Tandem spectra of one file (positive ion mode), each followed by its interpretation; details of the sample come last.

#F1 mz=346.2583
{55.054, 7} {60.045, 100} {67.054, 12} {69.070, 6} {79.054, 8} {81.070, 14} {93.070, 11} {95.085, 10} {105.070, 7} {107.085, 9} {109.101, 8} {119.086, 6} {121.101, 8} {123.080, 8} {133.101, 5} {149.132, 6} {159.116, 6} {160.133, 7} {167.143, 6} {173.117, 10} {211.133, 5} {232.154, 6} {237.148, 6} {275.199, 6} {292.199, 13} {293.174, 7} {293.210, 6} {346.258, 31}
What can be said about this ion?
Ion formula probably C18H36NO5+. Observed at 297 s.
Assigned peaks: 55.054 C4H7+ | 60.045 C2H6NO+ | 67.054 C5H7+ | 69.070 C5H9+ | 79.054 C6H7+ | 81.070 C6H9+ | 93.070 C7H9+ | 95.085 C7H11+ | 105.070 C8H9+ | 107.085 C8H11+ | 109.101 C8H13+ | 119.086 C9H11+ | 121.101 C9H13+ | 123.080 C8H11O+ | 133.101 C10H13+ | 149.132 C11H17+ | 159.116 C12H15+ | 160.133 C8H18NO2+ | 167.143 C11H19O+ | 173.117 C9H17O3+ | 232.154 C11H22NO4+ | 293.210 C18H29O3+ | 346.258 C18H36NO5+ (precursor)

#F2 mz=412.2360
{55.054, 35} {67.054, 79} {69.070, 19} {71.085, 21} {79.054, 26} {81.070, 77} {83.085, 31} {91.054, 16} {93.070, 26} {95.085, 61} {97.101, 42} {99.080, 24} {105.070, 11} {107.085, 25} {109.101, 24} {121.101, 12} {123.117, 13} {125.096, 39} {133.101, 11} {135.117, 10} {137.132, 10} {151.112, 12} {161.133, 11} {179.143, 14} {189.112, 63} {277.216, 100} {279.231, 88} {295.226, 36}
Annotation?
Ion C18H38NO7S+, likely [M+NH4]+ of C18H34O7S; structure open. Observed at 298 s.
Assigned peaks: 55.054 C4H7+ | 67.054 C5H7+ | 69.070 C5H9+ | 71.085 C5H11+ | 79.054 C6H7+ | 81.070 C6H9+ | 83.085 C6H11+ | 91.054 C7H7+ | 93.070 C7H9+ | 95.085 C7H11+ | 97.101 C7H13+ | 99.080 C6H11O+ | 105.070 C8H9+ | 107.085 C8H11+ | 109.101 C8H13+ | 121.101 C9H13+ | 123.117 C9H15+ | 125.096 C8H13O+ | 133.101 C10H13+ | 135.117 C10H15+ | 137.132 C10H17+ | 151.112 C10H15O+ | 161.133 C12H17+ | 179.143 C12H19O+ | 189.112 C9H17O4+

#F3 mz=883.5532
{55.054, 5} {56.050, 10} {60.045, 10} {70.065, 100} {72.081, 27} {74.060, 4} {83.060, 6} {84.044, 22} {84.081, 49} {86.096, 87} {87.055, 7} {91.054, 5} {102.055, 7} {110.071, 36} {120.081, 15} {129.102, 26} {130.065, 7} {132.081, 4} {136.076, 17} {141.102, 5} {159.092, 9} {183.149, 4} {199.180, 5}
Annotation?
By mass alone: 159.092 C10H11N2+, 136.076 C8H10NO+, 130.065 C9H8N+, 129.102 C6H13N2O+, 120.081 C8H10N+, 110.071 C5H8N3+, 102.055 C4H8NO2+, 91.054 C7H7+, 87.055 C3H7N2O+, 86.096 C5H12N+, 84.081 C5H10N+, 84.044 C4H6NO+, 83.060 C4H7N2+, 72.081 C4H10N+, 70.065 C4H8N+, 60.045 C2H6NO+, 56.050 C3H6N+, 55.054 C4H7+. Observed at 299 s.

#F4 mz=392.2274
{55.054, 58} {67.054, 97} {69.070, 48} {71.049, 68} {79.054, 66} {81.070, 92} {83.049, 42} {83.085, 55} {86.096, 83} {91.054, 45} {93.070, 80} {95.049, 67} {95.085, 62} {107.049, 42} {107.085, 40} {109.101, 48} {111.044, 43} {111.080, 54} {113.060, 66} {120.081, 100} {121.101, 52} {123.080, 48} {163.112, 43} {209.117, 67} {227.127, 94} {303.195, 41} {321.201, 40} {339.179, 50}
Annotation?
Ion formula probably C18H34NO8+. A better scan would help confirm this. Observed at 300 s.
Assigned peaks: 55.054 C4H7+ | 67.054 C5H7+ | 69.070 C5H9+ | 71.049 C4H7O+ | 79.054 C6H7+ | 81.070 C6H9+ | 83.049 C5H7O+ | 83.085 C6H11+ | 91.054 C7H7+ | 93.070 C7H9+ | 95.049 C6H7O+ | 95.085 C7H11+ | 107.049 C7H7O+ | 107.085 C8H11+ | 109.101 C8H13+ | 111.044 C6H7O2+ | 111.080 C7H11O+ | 113.060 C6H9O2+ | 121.101 C9H13+ | 123.080 C8H11O+ | 163.112 C11H15O+ | 209.117 C12H17O3+ | 227.127 C12H19O4+ | 339.179 C18H27O6+

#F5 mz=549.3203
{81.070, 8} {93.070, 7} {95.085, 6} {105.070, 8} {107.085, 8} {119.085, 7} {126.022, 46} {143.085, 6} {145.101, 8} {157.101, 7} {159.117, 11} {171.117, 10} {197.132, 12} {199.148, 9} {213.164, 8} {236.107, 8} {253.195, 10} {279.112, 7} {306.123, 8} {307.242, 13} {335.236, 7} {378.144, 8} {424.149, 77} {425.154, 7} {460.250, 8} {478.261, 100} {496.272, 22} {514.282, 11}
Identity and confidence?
[M+NH4]+ of C26H45NO8S; a weak lead is CC(CC(O)C(=O)NCCS(=O)(=O)O)C1CCC2C3C(O)CC4CC(O)CCC4(C)C3CC(O)C12C or something close to it. Likely class: Steroids and steroid derivatives. Observed at 303 s.
Chance of each structure for C26H45NO8S [M+NH4]+: CC(CC(O)C(=O)NCCS(=O)(=O)O)C1CCC2C3C(O)CC4CC(O)CCC4(C)C3CC(O)C12C, p=0.25 | CC(CC(O)C(=O)NCCS(=O)(=O)O)C1CC(O)C2C3C(O)CC4CC(O)CCC4(C)C3CCC12C, p=0.07 | not listed, p=0.68
Assigned peaks: 81.070 C6H9+ | 93.070 C7H9+ | 95.085 C7H11+ | 105.070 C8H9+ | 107.085 C8H11+ | 119.085 C9H11+ | 126.022 C2H8NO3S+ | 143.085 C11H11+ | 145.101 C11H13+ | 157.101 C12H13+ | 159.117 C12H15+ | 171.117 C13H15+ | 197.132 C15H17+ | 199.148 C15H19+ | 213.164 C16H21+ | 236.107 C16H14NO+ | 253.195 C19H25+ | 279.112 C17H15N2O2+ | 460.250 C26H38NO4S+ | 478.261 C26H40NO5S+ | 496.272 C26H42NO6S+ | 514.282 C26H44NO7S+

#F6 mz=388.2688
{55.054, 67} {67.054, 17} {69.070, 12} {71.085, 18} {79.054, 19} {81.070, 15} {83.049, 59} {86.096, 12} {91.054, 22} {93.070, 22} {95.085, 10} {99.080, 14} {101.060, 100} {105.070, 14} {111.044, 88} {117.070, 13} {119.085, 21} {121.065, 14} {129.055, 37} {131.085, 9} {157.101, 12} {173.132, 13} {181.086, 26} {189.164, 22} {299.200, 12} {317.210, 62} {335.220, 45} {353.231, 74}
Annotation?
[M+NH4]+ of C20H34O6; best candidate, uncertain: 6-keto-PGF1a, CCCCCC(O)C=CC1C(O)CC(O)C1CC(=O)CCCCC(=O)O. Likely class: Fatty Acyls. Observed at 304 s.
Chance of each structure for C20H34O6 [M+NH4]+: 6-keto-PGF1a, CCCCCC(O)C=CC1C(O)CC(O)C1CC(=O)CCCCC(=O)O, p=0.61 | CCCCCC(O)C=CC1C(O)CC2OC(C(O)CCCC(=O)O)CC21, p=0.05 | CCCCCC=CCC(O)C=CC(O)C1CC(O)C(CCCC(=O)O)O1, p=0.04 | not listed, p=0.30
Assigned peaks: 55.054 C4H7+ | 67.054 C5H7+ | 69.070 C5H9+ | 71.085 C5H11+ | 79.054 C6H7+ | 81.070 C6H9+ | 83.049 C5H7O+ | 91.054 C7H7+ | 93.070 C7H9+ | 95.085 C7H11+ | 99.080 C6H11O+ | 101.060 C5H9O2+ | 105.070 C8H9+ | 111.044 C6H7O2+ | 117.070 C9H9+ | 119.085 C9H11+ | 121.065 C8H9O+ | 129.055 C6H9O3+ | 131.085 C10H11+ | 157.101 C12H13+ | 173.132 C13H17+ | 181.086 C10H13O3+ | 189.164 C14H21+ | 299.200 C20H27O2+ | 317.210 C20H29O3+ | 335.220 C20H31O4+ | 353.231 C20H33O5+

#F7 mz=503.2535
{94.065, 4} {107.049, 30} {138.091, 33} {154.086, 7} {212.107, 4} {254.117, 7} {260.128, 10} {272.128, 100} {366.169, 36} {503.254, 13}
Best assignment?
Ion formula probably C30H35N2O5+. Observed at 306 s.
Assigned peaks: 94.065 C6H8N+ | 107.049 C7H7O+ | 138.091 C8H12NO+ | 154.086 C8H12NO2+ | 212.107 C14H14NO+ | 254.117 C16H16NO2+ | 260.128 C15H18NO3+ | 272.128 C16H18NO3+ | 366.169 C22H24NO4+ | 503.254 C30H35N2O5+ (precursor)

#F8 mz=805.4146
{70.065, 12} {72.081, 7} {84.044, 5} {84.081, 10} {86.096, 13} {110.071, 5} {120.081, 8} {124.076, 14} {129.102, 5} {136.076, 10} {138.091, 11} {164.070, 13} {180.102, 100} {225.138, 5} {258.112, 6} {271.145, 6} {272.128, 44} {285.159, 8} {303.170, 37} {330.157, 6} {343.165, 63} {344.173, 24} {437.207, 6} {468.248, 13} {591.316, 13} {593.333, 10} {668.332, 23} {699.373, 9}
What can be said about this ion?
By mass alone: 138.091 C8H12NO+, 136.076 C8H10NO+, 129.102 C6H13N2O+, 124.076 C7H10NO+, 120.081 C8H10N+, 86.096 C5H12N+, 84.081 C5H10N+, 84.044 C4H6NO+, 72.081 C4H10N+, 70.065 C4H8N+. Observed at 307 s.

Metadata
Organism or sample type: Mus musculus
MS platform: Q Exactive
Title: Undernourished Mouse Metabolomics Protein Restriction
